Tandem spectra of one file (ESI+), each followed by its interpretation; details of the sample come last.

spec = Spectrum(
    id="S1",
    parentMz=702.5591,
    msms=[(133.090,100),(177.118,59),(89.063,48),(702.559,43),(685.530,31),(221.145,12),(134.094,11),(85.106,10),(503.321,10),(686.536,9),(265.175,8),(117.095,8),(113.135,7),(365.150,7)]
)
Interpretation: Precursor loses NH3 to 685.530. Fragments with one fitting formula: 113.135 C8H17+. No formula scored well. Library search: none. RT 7.2 min.

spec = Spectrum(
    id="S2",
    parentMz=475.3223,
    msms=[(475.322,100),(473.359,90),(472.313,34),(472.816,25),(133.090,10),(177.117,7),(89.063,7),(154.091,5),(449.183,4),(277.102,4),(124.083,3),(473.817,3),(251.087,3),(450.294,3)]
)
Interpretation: Ion formula probably C27H43N2O5+. This spectrum alone may not be enough to confirm it. Much of the strong signal is not assigned to this ion. RT 7.3 min.

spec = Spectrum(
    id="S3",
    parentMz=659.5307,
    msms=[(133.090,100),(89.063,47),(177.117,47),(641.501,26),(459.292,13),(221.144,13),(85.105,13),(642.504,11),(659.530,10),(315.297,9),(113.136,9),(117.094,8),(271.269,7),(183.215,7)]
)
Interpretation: Ion formula probably C39H72NaO6+. This spectrum alone may not be enough to confirm it. Much of the strong signal is not assigned to this ion. RT 7.3 min.

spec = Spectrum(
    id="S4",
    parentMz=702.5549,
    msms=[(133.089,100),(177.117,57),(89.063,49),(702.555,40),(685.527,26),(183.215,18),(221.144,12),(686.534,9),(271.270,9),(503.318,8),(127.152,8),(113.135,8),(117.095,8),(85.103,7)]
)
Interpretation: Precursor loses NH3 to 685.527. Fragments with one fitting formula: 85.103 C6H13+. No formula scored well. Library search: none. RT 7.4 min.

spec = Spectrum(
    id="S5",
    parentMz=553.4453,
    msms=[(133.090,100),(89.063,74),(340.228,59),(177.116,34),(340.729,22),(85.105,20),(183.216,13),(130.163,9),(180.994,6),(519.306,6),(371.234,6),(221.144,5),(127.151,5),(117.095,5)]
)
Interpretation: Ion formula probably C28H61N2O8+. This ion alone may not settle the call. Much of the strong signal is not assigned to this ion. RT 7.5 min.

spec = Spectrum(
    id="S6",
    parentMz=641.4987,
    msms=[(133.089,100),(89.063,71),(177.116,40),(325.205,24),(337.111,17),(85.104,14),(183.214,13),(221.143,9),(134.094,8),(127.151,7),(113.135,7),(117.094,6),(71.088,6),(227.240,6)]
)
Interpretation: Fragments with one fitting formula: 127.151 C9H19+. No formula scored well. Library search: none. RT 7.6 min.

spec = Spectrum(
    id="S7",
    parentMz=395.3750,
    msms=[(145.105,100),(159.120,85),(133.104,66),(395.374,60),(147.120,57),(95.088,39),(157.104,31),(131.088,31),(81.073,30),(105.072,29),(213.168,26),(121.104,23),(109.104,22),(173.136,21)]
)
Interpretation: No formula scored well. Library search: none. RT 7.8 min.

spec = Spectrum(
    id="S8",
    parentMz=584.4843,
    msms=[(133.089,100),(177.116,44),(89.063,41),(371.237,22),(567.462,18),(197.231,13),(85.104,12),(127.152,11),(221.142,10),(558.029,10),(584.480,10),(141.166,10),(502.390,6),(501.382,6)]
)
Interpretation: Precursor loses NH3 to 567.462. Fragments with one fitting formula: 141.166 C10H21+. No formula scored well. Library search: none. RT 7.8 min.

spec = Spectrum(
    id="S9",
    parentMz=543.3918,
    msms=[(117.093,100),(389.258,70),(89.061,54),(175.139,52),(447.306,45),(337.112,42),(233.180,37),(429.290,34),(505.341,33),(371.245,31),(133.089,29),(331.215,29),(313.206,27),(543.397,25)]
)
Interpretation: Fragments with one fitting formula: 117.093 C6H13O2+, 89.061 C4H9O2+. Often a marker: 89.061 (polyethylene glycol unit); isomers are possible. No formula scored well. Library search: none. RT 7.9 min.

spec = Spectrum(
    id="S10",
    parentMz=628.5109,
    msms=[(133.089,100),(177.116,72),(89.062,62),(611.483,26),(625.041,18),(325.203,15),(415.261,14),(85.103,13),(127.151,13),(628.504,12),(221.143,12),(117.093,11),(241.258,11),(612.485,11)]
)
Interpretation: Precursor loses NH3 to 611.483. Fragments with one fitting formula: 85.103 C6H13+. No formula scored well. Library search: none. RT 8.1 min.

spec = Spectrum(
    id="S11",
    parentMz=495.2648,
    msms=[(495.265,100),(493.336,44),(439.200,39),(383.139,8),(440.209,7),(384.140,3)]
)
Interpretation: Ion C30H40O4P+, likely [M+H]+ of C30H39O4P; structure open. A better scan would help confirm this. Estimated probability 0.77. RT 8.1 min.
Candidates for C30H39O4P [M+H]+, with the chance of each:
  tris(4-tert-butylphenyl) phosphate, CC(C)(C)c1ccc(OP(=O)(Oc2ccc(C(C)(C)C)cc2)Oc2ccc(C(C)(C)C)cc2)cc1 33%
  tris[4-(2-methylpropyl)phenyl] phosphate, CC(C)Cc1ccc(OP(=O)(Oc2ccc(CC(C)C)cc2)Oc2ccc(CC(C)C)cc2)cc1 10%
  none of these 57%
Peaks:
  495.265: precursor
  439.200: C26H32O4P+ (C4H8 lost)
  383.139: C22H24O4P+ (C8H16 lost)

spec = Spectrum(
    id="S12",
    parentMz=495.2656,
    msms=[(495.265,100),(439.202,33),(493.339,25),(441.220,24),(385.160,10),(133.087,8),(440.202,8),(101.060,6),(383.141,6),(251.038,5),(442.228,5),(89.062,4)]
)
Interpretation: Ion formula probably C30H40O4P+. A better scan would help confirm this. Estimated probability 0.76. RT 8.1 min.
Candidates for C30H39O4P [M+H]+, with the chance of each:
  tris(4-tert-butylphenyl) phosphate, CC(C)(C)c1ccc(OP(=O)(Oc2ccc(C(C)(C)C)cc2)Oc2ccc(C(C)(C)C)cc2)cc1 25%
  tris[4-(2-methylpropyl)phenyl] phosphate, CC(C)Cc1ccc(OP(=O)(Oc2ccc(CC(C)C)cc2)Oc2ccc(CC(C)C)cc2)cc1 9%
  Tris(tert-butylphenyl) phosphate, CC(C)(C)c1ccccc1OP(=O)(Oc1ccccc1C(C)(C)C)Oc1ccccc1C(C)(C)C 4%
  none of these 62%
Peaks:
  495.265: precursor
  441.220: C26H34O4P+ (C4H6 lost)
  439.202: C26H32O4P+ (C4H8 lost)
  385.160: C22H26O4P+ (C8H14 lost)
  383.141: C22H24O4P+ (C8H16 lost)

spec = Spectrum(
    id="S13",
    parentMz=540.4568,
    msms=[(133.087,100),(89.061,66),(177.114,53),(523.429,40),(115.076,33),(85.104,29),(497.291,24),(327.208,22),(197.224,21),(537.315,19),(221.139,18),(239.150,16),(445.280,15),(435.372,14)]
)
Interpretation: Precursor loses NH3 to 523.429. Fragments with one fitting formula: 89.061 C4H9O2+. Often a marker: 89.061 (polyethylene glycol unit); isomers are possible. No formula scored well. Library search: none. RT 8.1 min.

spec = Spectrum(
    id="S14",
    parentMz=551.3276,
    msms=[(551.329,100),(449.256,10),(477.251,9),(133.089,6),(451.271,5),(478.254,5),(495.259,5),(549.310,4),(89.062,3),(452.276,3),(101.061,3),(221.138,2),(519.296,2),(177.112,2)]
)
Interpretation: Ion C33H44FN2O4+, likely [M+H]+ of C33H43FN2O4; structure open. A better scan would help confirm this. Estimated probability 0.71. RT 8.5 min.
Candidates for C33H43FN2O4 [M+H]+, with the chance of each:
  Cc1nc2c(cc(C3CCC(C)(C)CC3)n2C)c(-c2cc(F)c3c(c2C)CCCO3)c1C(OC(C)(C)C)C(=O)O 27%
  none of these 73%
Peaks:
  551.329: precursor
  452.276: C32H35FN+ (CH9NO4 lost)
  101.061: C5H9O2+

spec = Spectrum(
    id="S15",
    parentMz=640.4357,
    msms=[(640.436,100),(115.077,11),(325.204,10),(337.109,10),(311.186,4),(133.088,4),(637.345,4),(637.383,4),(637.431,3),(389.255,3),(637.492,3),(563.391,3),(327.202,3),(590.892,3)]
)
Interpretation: Tentative formulas, best first: C35H63NO7P+ (69% of fragment height). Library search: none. RT 8.8 min.

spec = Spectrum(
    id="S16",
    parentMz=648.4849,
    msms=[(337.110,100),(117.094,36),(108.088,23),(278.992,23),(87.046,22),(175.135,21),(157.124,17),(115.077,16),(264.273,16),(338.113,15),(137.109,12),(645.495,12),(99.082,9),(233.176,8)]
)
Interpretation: Fragments with one fitting formula: 137.109 C8H13N2+, 87.046 C4H7O2+. No formula scored well. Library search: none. RT 8.8 min.

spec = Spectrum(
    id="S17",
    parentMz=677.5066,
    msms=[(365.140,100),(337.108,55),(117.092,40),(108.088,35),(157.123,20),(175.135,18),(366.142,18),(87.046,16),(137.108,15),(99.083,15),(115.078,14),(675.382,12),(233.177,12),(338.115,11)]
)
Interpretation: Ion formula probably C37H70N2NaO7+. A better scan would help confirm this. RT 9.0 min.

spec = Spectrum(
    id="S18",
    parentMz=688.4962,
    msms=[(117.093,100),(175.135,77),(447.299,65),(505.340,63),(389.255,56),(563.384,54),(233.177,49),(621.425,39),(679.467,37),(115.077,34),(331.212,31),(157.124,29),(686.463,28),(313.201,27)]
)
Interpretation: Ion formula probably C37H70NO10+. RT 9.0 min.
Peaks:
  563.384: C29H55O10+ (C8H15N lost)
  505.340: C26H49O9+ (C11H21NO lost)
  447.299: C23H43O8+
  389.255: C20H37O7+
  331.212: C17H31O6+
  313.201: C17H29O5+
  233.177: C12H25O4+
  175.135: C9H19O3+
  157.124: C9H17O2+
  117.093: C6H13O2+
  115.077: C6H11O2+

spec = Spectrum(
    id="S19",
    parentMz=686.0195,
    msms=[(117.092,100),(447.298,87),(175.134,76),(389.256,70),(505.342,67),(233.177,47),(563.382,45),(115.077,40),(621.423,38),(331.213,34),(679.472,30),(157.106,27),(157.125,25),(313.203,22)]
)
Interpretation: Fragments with one fitting formula: 157.125 C9H17O2+. No formula scored well. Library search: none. RT 9.1 min.

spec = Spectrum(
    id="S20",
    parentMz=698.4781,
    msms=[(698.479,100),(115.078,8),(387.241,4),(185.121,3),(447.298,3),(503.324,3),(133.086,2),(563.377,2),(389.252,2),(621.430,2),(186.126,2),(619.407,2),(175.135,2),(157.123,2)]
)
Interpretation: A weak lead: PC 30:4, C38H68NO8P, [M+H]+. A better scan would help confirm this. Estimated probability 0.66. RT 9.2 min.
Peaks:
  698.479: precursor
  621.430: C36H62O6P+ (C2H7NO2 lost)
  563.377: C29H56O8P+ (C9H13N lost)
  175.135: C9H19O3+
  157.123: C9H17O2+
  115.078: C6H11O2+

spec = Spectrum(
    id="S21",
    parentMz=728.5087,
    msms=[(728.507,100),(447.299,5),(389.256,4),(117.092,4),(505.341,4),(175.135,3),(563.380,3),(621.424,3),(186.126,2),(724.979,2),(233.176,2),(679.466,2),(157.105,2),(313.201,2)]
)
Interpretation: Tentative formulas, best first: C43H70NO8+ (87% of fragment height). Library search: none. RT 9.2 min.

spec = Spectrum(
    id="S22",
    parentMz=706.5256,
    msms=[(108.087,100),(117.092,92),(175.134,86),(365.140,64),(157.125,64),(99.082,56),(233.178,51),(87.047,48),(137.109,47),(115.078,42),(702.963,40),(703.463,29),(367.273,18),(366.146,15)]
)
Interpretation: Fragments with one fitting formula: 157.125 C9H17O2+, 137.109 C8H13N2+, 115.078 C6H11O2+. No formula scored well. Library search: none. RT 9.2 min.

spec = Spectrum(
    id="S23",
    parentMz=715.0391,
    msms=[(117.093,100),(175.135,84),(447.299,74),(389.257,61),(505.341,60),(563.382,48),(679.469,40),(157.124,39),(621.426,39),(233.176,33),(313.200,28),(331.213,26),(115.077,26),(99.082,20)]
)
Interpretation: No formula scored well. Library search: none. RT 9.3 min.

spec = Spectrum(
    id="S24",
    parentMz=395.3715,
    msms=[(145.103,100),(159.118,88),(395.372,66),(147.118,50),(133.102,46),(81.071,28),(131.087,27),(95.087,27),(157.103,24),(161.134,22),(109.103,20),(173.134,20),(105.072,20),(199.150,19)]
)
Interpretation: Ion formula probably C29H47+. A better scan would help confirm this. Estimated probability 0.86. RT 9.3 min.
Candidates, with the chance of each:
  Ikshusterol, CCC(CCC(C)C1CCC2C3C(O)C=C4CC(O)CCC4(C)C3CCC12C)C(C)C as [M+H-2H2O]+ 15%
  Stigmast-4-ene-3,6-diol, CCC(CCC(C)C1CCC2C3CC(O)C4=CC(O)CCC4(C)C3CCC12C)C(C)C as [M+H-2H2O]+ 4%
  CCC(CCC(C)C1CCC2C3C=CC4=CC=CCC4(C)C3CCC12C)C(C)C as [M+H]+ 3%
  none of these 78%
Peaks:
  395.372: precursor
  199.150: C15H19+ (C14H28 lost)
  173.134: C13H17+
  161.134: C12H17+
  159.118: C12H15+
  157.103: C12H13+
  147.118: C11H15+
  145.103: C11H13+
  133.102: C10H13+
  131.087: C10H11+
  109.103: C8H13+
  105.072: C8H9+
  95.087: C7H11+
  81.071: C6H9+

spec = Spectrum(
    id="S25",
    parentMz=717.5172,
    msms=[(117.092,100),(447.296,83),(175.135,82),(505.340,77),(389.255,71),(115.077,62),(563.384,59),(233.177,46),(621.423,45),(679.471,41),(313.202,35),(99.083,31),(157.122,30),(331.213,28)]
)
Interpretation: Fragments with one fitting formula: 99.083 C6H11O+. No formula scored well. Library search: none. RT 9.3 min.

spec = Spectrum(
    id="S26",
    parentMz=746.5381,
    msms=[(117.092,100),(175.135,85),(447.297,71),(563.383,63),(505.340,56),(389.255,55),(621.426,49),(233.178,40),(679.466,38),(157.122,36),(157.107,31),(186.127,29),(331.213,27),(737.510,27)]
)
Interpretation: Tentative formulas, best first: C40H76NO11+ (88% of fragment height). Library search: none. RT 9.4 min.

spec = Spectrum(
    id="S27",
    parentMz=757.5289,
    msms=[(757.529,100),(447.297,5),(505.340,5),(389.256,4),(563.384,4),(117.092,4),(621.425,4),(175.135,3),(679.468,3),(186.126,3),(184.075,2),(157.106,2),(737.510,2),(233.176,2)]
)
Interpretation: Ion formula probably C42H75N2NaO6P+. This ion alone may not settle the call. Estimated probability 0.86. RT 9.4 min.
Peaks:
  757.529: precursor
  186.126: C11H17NNa+
  117.092: C6H13O2+

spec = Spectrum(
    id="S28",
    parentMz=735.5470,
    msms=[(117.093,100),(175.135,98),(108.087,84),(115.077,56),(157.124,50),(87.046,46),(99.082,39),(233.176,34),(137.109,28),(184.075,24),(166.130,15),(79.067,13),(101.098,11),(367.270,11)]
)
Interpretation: Ion formula probably C42H76N2O6P+. A better scan would help confirm this. Estimated probability 0.86. RT 9.5 min.
Peaks:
  367.270: C17H40N2O4P+
  157.124: C9H17O2+
  117.093: C6H13O2+
  115.077: C6H11O2+
  101.098: C6H13O+
  99.082: C6H11O+
  87.046: C4H7O2+

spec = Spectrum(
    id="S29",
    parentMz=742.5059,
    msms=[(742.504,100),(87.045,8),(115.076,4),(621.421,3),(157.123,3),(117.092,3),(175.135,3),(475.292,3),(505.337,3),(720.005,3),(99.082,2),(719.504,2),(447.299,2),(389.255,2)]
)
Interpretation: Fragments with one fitting formula: 87.045 C4H7O2+. Tentative formulas, best first: C40H72NO11+ (81% of fragment height). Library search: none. RT 9.6 min.

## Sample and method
Species: Homo sapiens
Mass spectrometer: maXis
Preparation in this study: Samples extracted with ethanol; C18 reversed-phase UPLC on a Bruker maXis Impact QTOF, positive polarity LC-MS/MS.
Method: C18 RP-UPLC maXis Impact positive mode
Material: oral cavity swab
Clinical group: healthy late preterm infant
Tags: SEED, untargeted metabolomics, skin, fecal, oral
